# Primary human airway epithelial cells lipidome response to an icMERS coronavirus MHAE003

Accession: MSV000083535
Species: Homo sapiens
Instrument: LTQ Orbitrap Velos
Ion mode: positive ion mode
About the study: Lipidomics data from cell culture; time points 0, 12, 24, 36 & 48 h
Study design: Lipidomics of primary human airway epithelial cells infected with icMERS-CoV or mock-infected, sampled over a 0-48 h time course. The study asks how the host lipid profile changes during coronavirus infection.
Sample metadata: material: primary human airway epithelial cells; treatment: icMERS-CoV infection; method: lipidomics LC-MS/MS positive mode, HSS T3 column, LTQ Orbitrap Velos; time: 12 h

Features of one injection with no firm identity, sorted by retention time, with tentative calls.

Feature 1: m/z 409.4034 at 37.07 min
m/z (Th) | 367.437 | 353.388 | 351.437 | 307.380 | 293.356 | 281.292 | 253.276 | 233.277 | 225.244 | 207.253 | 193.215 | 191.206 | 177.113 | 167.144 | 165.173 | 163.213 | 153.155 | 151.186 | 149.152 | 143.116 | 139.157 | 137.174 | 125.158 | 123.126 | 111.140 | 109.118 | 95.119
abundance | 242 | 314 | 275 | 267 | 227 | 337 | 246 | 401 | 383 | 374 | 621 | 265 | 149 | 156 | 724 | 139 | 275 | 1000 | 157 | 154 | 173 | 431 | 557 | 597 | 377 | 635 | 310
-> The ion is C27H53O2+. This scan alone may not settle the call. Some main peaks are unassigned, so the spectrum may be mixed.

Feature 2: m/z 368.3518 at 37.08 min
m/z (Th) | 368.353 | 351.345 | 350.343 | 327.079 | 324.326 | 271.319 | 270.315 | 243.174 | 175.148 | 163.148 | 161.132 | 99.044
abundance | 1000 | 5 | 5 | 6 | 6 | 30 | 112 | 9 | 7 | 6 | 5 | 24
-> Likely formula C23H45NO2 ([M+H]+, ion C23H46NO2+). Confidence 0.87.
Candidates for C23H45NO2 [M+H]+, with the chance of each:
- CCCCCCCCCCCCCCCCCCNC(=O)CCC(C)=O (in silico), p=0.16
- something else, p=0.84
Peaks:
- 99.044 C5H7O2+
- 161.132 C12H17+
- 163.148 C12H19+
- 175.148 C13H19+ (loss of C10H27NO2)
- 270.315 C18H40N+ (loss of C5H6O2)
- 324.326 C21H42NO+ (loss of C2H4O)
- 350.343 C23H44NO+ (loss of H2O)
- 368.353 precursor

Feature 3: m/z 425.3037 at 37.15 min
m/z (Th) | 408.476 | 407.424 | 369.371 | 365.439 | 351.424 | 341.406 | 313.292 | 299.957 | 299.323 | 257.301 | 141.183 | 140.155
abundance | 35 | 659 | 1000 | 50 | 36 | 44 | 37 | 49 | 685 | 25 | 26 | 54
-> The ion is C28H41O3+. This scan alone may not settle the call. Some main peaks are unassigned, so the spectrum may be mixed.

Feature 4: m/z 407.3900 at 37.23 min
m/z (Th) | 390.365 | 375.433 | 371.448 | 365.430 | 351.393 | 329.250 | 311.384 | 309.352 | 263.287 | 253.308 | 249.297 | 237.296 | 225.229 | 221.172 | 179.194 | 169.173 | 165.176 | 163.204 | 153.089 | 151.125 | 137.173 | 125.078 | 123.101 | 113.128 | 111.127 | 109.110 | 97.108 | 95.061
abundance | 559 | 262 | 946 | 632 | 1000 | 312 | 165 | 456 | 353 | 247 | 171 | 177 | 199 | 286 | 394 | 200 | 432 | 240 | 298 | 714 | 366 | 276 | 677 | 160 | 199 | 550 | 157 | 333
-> The ion is C27H51O2+. This scan alone may not settle the call.

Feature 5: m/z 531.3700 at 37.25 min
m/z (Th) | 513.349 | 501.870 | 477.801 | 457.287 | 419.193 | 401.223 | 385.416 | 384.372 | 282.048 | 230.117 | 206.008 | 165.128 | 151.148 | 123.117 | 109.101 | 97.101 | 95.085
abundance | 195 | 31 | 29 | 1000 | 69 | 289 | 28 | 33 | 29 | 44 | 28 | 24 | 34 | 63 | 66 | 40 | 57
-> By mass alone: 123.117 C9H15+, 109.101 C8H13+, 95.085 C7H11+.

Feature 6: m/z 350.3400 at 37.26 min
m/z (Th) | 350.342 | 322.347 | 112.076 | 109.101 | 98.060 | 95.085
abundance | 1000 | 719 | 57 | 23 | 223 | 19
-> Precursor loses CO to 322.347. Formula candidates: C23H44NO+ (100% of fragment height). If right, neutral C23H43NO, [M+H]+. Under C23H44NO+: main product ions: 322.347 C22H44N+, 112.076 C6H10NO+, 98.060 C5H8NO+.

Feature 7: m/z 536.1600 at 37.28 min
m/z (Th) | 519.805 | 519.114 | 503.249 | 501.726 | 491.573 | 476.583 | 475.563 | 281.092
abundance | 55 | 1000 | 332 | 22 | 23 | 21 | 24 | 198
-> Likely siloxane background ion. This scan alone may not settle the call. Confidence 0.93.

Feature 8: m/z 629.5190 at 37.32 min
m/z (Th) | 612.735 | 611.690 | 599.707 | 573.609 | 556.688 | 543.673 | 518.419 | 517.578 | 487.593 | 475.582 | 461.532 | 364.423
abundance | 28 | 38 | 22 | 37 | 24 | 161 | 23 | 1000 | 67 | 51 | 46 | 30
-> Likely inorganic or metal-containing ion. Confidence 0.80.

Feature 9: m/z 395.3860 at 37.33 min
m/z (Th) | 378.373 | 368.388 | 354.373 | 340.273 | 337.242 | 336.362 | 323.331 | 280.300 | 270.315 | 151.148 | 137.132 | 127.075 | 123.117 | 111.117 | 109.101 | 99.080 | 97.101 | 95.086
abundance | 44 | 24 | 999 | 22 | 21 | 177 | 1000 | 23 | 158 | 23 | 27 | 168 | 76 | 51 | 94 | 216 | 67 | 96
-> Likely formula C26H50O2 ([M+H]+, ion C26H51O2+). This scan alone may not settle the call. Confidence 0.71.
Peaks:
- 95.086 C7H11+
- 97.101 C7H13+
- 99.080 C6H11O+
- 109.101 C8H13+
- 111.117 C8H15+
- 123.117 C9H15+
- 127.075 C7H11O2+
- 323.331 C22H43O+ (loss of C4H8O)

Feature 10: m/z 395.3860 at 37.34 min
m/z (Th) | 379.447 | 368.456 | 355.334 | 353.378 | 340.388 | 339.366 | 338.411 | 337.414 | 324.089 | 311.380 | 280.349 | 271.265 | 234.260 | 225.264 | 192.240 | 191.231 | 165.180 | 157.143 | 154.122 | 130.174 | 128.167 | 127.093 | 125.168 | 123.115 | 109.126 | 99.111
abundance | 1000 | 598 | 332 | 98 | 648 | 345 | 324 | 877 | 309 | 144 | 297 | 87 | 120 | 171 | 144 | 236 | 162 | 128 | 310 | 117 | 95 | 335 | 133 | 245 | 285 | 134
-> The ion is C26H51O2+. This scan alone may not settle the call. Some main peaks are unassigned, so the spectrum may be mixed.

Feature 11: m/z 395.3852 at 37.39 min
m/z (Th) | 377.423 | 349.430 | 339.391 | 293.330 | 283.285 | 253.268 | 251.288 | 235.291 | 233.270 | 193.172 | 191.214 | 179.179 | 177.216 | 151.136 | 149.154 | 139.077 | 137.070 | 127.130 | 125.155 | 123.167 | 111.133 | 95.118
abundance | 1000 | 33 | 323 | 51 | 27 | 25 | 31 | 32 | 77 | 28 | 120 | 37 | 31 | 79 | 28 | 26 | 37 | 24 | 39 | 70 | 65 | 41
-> The ion is C26H51O2+. This scan alone may not settle the call. Some main peaks are unassigned, so the spectrum may be mixed.

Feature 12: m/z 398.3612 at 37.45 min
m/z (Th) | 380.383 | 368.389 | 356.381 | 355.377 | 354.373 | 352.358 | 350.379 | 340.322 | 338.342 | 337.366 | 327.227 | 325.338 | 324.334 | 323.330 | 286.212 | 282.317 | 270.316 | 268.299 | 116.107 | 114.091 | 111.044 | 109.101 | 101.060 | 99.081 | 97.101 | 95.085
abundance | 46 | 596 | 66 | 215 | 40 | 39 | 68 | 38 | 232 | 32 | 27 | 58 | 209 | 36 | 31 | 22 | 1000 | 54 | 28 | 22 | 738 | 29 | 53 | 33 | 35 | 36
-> Tentatively 6-(octadecylamino)-6-oxohexanoic acid, CCCCCCCCCCCCCCCCCCNC(=O)CCCCC(=O)O or a related isomer (C24H47NO3, [M+H]+). Confidence 0.50.
Candidates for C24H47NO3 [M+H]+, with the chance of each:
- 6-(octadecylamino)-6-oxohexanoic acid, CCCCCCCCCCCCCCCCCCNC(=O)CCCCC(=O)O, p=0.25
- CCCCCCCCCCCCCCCCCCNC(CCC(C)=O)C(=O)O (in silico), p=0.03
- something else, p=0.72
Peaks:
- 101.060 C5H9O2+
- 111.044 C6H7O2+
- 268.299 C18H38N+ (loss of C6H10O3)
- 270.316 C18H40N+ (loss of C6H8O3)
- 338.342 C22H44NO+ (loss of C2H4O2)

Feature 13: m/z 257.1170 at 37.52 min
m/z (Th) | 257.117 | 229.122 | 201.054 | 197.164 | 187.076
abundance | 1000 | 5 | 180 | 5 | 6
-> Likely formula C16H16O3 ([M+H]+, ion C16H17O3+). Confidence 0.83.
Peaks:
- 201.054 C12H9O3+ (loss of C4H8)
- 257.117 precursor

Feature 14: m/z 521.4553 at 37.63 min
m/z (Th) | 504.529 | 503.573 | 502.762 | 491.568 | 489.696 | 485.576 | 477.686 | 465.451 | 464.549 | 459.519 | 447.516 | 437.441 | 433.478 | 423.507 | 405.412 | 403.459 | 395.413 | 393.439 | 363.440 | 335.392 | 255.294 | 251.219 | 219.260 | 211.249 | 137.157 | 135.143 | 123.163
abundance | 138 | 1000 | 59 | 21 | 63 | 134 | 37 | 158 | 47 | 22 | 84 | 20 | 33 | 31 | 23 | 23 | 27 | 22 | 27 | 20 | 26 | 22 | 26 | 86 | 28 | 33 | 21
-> The ion is C33H61O4+. This scan alone may not settle the call. Some main peaks are unassigned, so the spectrum may be mixed.

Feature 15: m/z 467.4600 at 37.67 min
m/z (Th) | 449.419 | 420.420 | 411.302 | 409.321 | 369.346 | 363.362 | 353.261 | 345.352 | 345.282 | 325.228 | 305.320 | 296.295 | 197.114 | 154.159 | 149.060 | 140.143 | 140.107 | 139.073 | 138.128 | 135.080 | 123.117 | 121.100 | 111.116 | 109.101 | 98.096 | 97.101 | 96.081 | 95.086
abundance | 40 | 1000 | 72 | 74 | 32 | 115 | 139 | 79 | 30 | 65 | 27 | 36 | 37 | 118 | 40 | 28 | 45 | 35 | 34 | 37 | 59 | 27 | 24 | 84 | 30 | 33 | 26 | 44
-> By mass alone: 154.159 C10H20N+, 123.117 C9H15+, 109.101 C8H13+.
